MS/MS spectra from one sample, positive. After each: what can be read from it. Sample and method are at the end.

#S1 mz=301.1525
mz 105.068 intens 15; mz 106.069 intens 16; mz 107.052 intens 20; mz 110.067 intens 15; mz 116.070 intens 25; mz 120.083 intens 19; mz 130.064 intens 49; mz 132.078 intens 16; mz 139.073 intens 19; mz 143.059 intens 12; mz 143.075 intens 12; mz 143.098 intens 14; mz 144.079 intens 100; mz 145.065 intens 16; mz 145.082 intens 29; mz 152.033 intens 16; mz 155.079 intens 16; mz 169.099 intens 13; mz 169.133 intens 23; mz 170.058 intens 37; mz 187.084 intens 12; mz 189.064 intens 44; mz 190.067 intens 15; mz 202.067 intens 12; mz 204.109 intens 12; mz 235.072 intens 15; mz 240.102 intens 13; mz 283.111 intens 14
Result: Best ion formula, uncertain: C17H21N2O3+. A better scan would help confirm this. Much of the strong signal is not assigned to this ion. Elutes at 3.9 min.

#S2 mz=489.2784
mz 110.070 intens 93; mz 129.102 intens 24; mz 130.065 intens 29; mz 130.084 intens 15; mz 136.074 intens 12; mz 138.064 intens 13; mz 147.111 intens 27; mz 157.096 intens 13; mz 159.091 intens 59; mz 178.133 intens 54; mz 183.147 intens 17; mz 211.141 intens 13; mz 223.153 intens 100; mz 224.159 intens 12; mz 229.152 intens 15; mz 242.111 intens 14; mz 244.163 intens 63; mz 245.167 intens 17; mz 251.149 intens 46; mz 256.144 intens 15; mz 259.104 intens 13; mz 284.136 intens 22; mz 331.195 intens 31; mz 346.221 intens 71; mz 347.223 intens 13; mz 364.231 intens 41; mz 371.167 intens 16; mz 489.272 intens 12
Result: Small ions: 130.065 C9H8N+. Possible markers: 130.065 (indole methylene). Elutes at 3.9 min.

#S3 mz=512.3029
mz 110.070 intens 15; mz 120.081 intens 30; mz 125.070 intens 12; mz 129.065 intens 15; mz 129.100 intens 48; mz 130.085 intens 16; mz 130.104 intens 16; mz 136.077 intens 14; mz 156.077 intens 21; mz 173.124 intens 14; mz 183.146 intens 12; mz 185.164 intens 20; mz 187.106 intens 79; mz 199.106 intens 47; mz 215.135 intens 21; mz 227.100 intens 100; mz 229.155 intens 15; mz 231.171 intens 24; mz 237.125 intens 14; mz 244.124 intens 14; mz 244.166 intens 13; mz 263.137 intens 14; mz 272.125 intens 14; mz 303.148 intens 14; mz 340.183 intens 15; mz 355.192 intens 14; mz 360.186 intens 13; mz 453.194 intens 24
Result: Small ions: 120.081 C8H10N+. Possible markers: 120.081 (phenylalanine immonium). Elutes at 4.0 min.

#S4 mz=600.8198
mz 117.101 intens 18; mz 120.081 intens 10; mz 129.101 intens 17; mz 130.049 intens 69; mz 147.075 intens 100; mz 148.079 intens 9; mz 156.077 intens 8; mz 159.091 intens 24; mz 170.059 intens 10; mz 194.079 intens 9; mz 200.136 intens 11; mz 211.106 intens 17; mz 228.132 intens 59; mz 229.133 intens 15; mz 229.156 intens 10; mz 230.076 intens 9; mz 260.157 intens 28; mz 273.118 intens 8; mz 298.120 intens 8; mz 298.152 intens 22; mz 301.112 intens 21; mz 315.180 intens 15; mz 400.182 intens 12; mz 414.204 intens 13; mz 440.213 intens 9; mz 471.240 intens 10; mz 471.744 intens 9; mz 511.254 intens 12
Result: Small ions: 159.091 C10H11N2+, 147.075 C5H11N2O3+, 130.049 C5H8NO3+, 120.081 C8H10N+, 117.101 C5H13N2O+. Possible markers: 159.091 (tryptophan immonium). Elutes at 4.0 min.

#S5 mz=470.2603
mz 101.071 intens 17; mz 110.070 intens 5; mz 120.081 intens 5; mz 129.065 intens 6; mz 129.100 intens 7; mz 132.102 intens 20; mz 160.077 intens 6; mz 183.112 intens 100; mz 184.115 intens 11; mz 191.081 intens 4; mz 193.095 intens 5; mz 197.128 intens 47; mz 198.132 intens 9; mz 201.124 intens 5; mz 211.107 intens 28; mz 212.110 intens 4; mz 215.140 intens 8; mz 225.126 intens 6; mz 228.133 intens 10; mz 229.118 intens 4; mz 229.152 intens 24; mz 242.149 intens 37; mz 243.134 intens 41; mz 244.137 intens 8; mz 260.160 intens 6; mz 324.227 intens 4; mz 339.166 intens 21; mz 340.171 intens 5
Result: Ion C21H36N5O7+, likely [M+H]+ of C21H35N5O7; structure open. Likely class: Polypeptides. Confidence 0.86. Elutes at 4.0 min.
Structure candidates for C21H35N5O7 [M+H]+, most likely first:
- CC(C)CC(NC(=O)C(CCC(N)=O)NC(=O)C(NC(=O)C1CCC(=O)N1)C(C)C)C(=O)O (in silico) 0.08
- CCC(C)C(NC(=O)C(CCC(N)=O)NC(=O)C(NC(=O)C1CCC(=O)N1)C(C)C)C(=O)O (in silico) 0.07
- other 0.85

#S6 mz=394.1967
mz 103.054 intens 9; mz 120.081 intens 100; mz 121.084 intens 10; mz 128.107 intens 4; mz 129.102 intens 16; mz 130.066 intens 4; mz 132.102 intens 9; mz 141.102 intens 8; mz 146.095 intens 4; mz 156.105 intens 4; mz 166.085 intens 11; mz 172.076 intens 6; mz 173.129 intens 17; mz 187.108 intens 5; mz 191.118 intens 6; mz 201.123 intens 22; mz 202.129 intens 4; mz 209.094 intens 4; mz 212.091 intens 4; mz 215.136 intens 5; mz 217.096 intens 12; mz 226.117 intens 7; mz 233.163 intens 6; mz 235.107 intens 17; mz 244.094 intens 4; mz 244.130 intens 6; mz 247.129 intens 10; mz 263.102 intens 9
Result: Ion C19H28N3O6+, likely [M+H]+ of C19H27N3O6; structure open. Confidence 0.80. Elutes at 4.1 min.
Structure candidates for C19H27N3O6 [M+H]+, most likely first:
- Phe-Asp-Leu, CC(C)CC(NC(=O)C(CC(=O)O)NC(=O)C(N)Cc1ccccc1)C(=O)O 0.20
- Asp-Leu-Phe, CC(C)CC(NC(=O)C(N)CC(=O)O)C(=O)NC(Cc1ccccc1)C(=O)O 0.14
- Asp-Phe-Leu, CC(C)CC(NC(=O)C(Cc1ccccc1)NC(=O)C(N)CC(=O)O)C(=O)O 0.09
- Leu-Asp-Phe, CC(C)CC(N)C(=O)NC(CC(=O)O)C(=O)NC(Cc1ccccc1)C(=O)O 0.08
- Phe-Asp-Ile, CCC(C)C(NC(=O)C(CC(=O)O)NC(=O)C(N)Cc1ccccc1)C(=O)O 0.06
- other 0.43

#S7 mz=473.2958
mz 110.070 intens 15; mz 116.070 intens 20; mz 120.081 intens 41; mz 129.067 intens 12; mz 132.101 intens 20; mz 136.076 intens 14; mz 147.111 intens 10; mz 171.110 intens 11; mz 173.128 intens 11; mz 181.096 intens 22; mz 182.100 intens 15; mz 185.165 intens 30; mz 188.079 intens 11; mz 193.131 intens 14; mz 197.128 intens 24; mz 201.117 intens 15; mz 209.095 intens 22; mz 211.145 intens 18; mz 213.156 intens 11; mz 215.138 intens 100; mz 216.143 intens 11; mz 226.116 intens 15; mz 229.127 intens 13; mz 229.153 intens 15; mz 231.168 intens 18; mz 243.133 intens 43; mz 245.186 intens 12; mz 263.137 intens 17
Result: Small ions: 120.081 C8H10N+, 116.070 C5H10NO2+. Possible markers: 120.081 (phenylalanine immonium). Elutes at 4.1 min.

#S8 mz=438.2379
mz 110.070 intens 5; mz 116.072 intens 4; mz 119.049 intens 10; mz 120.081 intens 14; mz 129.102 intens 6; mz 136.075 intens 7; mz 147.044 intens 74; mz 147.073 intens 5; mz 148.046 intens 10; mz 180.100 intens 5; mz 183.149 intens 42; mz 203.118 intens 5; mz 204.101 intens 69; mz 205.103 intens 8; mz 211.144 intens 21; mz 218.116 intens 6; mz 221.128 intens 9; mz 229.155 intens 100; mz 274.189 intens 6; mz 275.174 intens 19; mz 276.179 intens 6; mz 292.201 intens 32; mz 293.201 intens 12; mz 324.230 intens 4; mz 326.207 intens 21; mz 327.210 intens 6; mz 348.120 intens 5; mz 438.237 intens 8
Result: Likely Dicoumaroyl Spermidine, O=C(C=Cc1ccc(O)cc1)NCCCCNCCCNC(=O)C=Cc1ccc(O)cc1 (C25H31N3O4, [M+H]+). A better scan would help confirm this. Confidence 0.73. Elutes at 4.1 min.
Structure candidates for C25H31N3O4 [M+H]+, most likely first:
- Dicoumaroyl Spermidine, O=C(C=Cc1ccc(O)cc1)NCCCCNCCCNC(=O)C=Cc1ccc(O)cc1 0.73
- other 0.27

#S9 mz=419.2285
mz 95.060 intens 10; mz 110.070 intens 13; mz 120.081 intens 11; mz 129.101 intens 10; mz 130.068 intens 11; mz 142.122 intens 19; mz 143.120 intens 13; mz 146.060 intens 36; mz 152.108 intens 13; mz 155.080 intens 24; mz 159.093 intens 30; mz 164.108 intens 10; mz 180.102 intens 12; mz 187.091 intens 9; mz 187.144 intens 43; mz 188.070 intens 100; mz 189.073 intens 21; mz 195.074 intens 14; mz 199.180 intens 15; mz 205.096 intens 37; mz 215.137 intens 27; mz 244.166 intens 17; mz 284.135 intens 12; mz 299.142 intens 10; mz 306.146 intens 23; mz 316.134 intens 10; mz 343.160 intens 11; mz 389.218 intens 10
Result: Ion C21H31N4O5+, likely [M+H]+ of C21H30N4O5; structure open. Confidence 0.71. Elutes at 4.1 min.
Structure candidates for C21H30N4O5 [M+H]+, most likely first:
- CCC(C)C(NC(=O)C(N)C(C)O)C(=O)NC(Cc1c[nH]c2ccccc12)C(=O)O 0.12
- CC(C)CC(NC(=O)C(N)C(C)O)C(=O)NC(Cc1c[nH]c2ccccc12)C(=O)O 0.11
- other 0.77

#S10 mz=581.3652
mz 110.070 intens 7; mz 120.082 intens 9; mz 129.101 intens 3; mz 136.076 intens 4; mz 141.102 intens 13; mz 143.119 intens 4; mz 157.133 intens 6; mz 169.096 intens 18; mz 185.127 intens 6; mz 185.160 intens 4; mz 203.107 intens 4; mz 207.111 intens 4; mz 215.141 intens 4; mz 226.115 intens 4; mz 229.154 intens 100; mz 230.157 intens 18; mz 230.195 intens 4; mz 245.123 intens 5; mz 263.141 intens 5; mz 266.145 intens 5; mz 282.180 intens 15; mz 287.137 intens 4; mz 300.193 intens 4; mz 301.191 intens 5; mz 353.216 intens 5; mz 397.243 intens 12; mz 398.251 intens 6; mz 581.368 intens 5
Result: Peaks explained: 229.154 C11H21N2O3+, 169.096 C8H13N2O2+. Best ion formula, uncertain: C28H49N6O7+. Confidence 0.57. Elutes at 4.1 min.
Structure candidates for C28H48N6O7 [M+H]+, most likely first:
- CC(C)CC(NC(=O)C(C)NC(=O)C1CCCN1C(=O)C(CC(C)C)NC(=O)C(C)N)C(=O)N1CCCC1C(=O)O 0.12
- CC(C)CC(NC(=O)C1CCCN1C(=O)C(C)NC(=O)C(CC(C)C)NC(=O)C(C)NC(=O)C1CCCN1)C(=O)O (in silico) 0.09
- other 0.79

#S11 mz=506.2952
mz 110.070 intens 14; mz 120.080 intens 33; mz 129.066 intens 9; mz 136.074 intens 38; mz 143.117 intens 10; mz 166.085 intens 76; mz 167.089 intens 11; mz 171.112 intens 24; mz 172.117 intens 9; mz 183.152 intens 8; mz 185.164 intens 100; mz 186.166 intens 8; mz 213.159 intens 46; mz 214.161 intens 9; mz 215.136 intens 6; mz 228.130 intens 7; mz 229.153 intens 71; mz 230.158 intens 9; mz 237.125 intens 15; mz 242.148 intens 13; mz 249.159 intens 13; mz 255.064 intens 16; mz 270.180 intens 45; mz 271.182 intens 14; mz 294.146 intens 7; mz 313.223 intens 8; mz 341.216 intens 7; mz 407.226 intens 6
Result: Ion C25H40N5O6+, likely [M+H]+ of C25H39N5O6; structure open. A better scan would help confirm this. Confidence 0.78. Elutes at 4.2 min.

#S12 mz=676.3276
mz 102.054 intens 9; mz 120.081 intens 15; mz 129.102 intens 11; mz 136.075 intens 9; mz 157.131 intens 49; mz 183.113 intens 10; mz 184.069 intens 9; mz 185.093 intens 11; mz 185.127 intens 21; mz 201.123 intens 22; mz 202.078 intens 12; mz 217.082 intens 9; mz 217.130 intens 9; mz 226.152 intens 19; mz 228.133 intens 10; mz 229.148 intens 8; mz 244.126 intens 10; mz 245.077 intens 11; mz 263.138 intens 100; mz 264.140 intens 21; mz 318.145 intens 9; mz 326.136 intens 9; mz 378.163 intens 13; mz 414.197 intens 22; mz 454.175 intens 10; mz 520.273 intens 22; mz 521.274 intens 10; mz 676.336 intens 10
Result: Ion C31H46N7O10+, likely [M+H]+ of C31H45N7O10; structure open. A better scan would help confirm this. Confidence 0.91. Elutes at 4.2 min.

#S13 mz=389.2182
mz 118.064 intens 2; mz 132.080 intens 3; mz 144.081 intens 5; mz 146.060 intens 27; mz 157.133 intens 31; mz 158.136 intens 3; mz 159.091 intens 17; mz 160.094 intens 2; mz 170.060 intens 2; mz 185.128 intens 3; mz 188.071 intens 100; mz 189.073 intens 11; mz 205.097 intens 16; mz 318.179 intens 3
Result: Tentatively CC(C)CC(NC(=O)C(C)N)C(=O)NC(Cc1c[nH]c2ccccc12)C(=O)O or a related isomer (C20H28N4O4, [M+H]+). Confidence 0.53. Elutes at 4.2 min.
Structure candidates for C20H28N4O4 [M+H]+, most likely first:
- CC(C)CC(NC(=O)C(C)N)C(=O)NC(Cc1c[nH]c2ccccc12)C(=O)O 0.31
- CCC(C)C(NC(=O)C(C)N)C(=O)NC(Cc1c[nH]c2ccccc12)C(=O)O 0.04
- other 0.65

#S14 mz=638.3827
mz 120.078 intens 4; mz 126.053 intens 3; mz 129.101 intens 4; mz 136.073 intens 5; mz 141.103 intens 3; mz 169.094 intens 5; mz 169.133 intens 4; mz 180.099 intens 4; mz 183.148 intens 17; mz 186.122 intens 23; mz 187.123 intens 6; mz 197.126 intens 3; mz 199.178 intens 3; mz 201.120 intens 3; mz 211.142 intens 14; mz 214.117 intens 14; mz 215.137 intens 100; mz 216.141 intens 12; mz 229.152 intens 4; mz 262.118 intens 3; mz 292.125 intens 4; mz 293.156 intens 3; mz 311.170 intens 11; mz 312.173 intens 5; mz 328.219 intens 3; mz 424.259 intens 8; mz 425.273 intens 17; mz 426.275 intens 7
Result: Ion C30H52N7O8+, likely [M+H]+ of C30H51N7O8; structure open. Confidence 0.90. Elutes at 4.3 min.

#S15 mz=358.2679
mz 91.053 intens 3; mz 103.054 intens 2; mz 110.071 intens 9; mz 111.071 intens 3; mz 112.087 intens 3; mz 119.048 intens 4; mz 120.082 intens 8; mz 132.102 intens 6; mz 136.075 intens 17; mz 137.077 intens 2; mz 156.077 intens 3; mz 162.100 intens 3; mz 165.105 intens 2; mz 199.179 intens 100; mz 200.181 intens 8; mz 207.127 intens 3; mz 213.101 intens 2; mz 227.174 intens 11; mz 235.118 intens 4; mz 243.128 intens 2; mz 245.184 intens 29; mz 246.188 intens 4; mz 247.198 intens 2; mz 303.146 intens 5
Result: Ion C18H36N3O4+, likely [M+H]+ of C18H35N3O4; structure open. Confidence 0.92. Elutes at 4.3 min.
Structure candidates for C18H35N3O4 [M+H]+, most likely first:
- Leu-leu-leu, CC(C)CC(N)C(=O)NC(CC(C)C)C(=O)NC(CC(C)C)C(=O)O 0.17
- Ile-Ile-Ile, CCC(C)C(N)C(=O)NC(C(=O)NC(C(=O)O)C(C)CC)C(C)CC 0.03
- other 0.80

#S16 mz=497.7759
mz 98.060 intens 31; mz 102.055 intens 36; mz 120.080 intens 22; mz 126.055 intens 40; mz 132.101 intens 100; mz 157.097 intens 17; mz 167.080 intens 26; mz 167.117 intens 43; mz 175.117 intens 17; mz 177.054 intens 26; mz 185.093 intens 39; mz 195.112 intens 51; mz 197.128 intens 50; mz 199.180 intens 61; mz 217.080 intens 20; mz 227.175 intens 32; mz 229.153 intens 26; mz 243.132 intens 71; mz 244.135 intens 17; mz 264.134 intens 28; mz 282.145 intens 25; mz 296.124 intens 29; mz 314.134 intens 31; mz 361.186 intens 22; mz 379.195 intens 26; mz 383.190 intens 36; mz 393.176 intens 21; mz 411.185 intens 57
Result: Small ions: 120.080 C8H10N+, 102.055 C4H8NO2+. Possible markers: 120.080 (phenylalanine immonium). Elutes at 4.4 min.

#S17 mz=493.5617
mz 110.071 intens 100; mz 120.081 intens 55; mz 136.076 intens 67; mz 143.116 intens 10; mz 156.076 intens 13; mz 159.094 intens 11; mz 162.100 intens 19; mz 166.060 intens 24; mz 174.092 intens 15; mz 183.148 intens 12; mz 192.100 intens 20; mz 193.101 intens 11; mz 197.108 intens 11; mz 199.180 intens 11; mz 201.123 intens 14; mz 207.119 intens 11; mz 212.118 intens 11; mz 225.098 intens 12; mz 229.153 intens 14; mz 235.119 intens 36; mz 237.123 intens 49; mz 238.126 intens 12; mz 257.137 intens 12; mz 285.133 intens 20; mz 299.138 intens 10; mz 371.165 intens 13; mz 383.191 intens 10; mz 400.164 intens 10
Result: Small ions: 136.076 C8H10NO+, 120.081 C8H10N+. Possible markers: 136.076 (tyrosine immonium), 120.081 (phenylalanine immonium). Elutes at 4.4 min.

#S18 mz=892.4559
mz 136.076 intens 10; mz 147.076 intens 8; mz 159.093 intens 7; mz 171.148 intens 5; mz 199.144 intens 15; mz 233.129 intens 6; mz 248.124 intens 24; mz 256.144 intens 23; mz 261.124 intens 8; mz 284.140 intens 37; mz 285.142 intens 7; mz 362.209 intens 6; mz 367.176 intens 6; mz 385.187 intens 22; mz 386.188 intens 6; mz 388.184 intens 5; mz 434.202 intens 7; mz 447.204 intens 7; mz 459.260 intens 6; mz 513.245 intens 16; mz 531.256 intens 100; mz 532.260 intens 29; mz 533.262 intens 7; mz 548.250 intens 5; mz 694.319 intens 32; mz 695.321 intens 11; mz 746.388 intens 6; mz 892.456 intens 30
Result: Fragment formulas: 284.140 C16H18N3O2+, 256.144 C15H18N3O+, 199.144 C10H19N2O2+. Likely CC(C)C(N)C(=O)NC(C(=O)NC(Cc1ccc(O)cc1)C(=O)N1CCCC1C(=O)NC(Cc1c[nH]c2ccccc12)C(=O)NC(C(=O)NC(CCC(N)=O)C(=O)O)C(C)O)C(C)C or a close isomer (C44H61N9O11, [M+H]+). Likely class: Polypeptides. Confidence 0.76. Elutes at 4.4 min.
Structure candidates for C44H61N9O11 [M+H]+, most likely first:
- CC(C)C(N)C(=O)NC(C(=O)NC(Cc1ccc(O)cc1)C(=O)N1CCCC1C(=O)NC(Cc1c[nH]c2ccccc12)C(=O)NC(C(=O)NC(CCC(N)=O)C(=O)O)C(C)O)C(C)C 0.76
- other 0.24

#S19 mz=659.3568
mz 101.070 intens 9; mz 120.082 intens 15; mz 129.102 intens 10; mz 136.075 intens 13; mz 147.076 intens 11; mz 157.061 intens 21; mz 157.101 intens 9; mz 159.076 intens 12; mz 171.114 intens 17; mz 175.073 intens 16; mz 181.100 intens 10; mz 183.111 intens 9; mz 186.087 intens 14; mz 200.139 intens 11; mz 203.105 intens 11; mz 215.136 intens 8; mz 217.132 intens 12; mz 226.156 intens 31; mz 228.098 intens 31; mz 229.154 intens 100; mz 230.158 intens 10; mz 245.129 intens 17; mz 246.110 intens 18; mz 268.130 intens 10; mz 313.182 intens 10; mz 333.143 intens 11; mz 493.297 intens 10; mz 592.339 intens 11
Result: Small ions: 157.101 C12H13+, 147.076 C5H11N2O3+, 101.070 C4H9N2O+. Elutes at 4.4 min.

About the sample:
Organisms in the study include: Homo sapiens, Rattus norvegicus
Instrument: maXis
Preparation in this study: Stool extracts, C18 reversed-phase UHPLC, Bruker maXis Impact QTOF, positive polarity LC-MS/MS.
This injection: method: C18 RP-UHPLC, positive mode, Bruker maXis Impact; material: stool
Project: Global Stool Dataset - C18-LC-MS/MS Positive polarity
